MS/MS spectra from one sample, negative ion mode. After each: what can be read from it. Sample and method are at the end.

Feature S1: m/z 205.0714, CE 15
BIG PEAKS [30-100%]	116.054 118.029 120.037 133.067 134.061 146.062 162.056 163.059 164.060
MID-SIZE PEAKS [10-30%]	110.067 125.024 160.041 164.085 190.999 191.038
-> Formula candidates: C9H9N4O2- 0.37. RT = 134 s

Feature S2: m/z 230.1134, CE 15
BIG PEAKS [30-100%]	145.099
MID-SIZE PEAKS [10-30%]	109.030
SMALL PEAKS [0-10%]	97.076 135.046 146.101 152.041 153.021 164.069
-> [M-H]- of C9H17N3O4; best candidate, uncertain: N-acetylhomocitrulline, CC(=O)NC(CCCCNC(N)=O)C(=O)O. This scan alone may not settle the call. RT = 101 s.
Annotated peaks: 97.076 C5H9N2- (C4H7NO4 lost); 109.030 C6H5O2- (C3H11N3O2 lost); 135.046 C8H7O2- (CH9N3O2 lost); 145.099 C6H13N2O2- (C3H3NO2 lost); 164.069 C4H10N3O4- (C5H6 lost)
Possible structures for C9H17N3O4 [M-H]- (probability): 0.66 N-acetylhomocitrulline, CC(=O)NC(CCCCNC(N)=O)C(=O)O; 0.34 not listed

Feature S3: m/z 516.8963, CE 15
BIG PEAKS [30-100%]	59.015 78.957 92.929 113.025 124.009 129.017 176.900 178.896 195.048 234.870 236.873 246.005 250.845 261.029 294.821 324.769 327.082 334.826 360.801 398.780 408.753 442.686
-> No annotation. RT = 42 s

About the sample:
Instrument: Waters SYNAPT G2-S
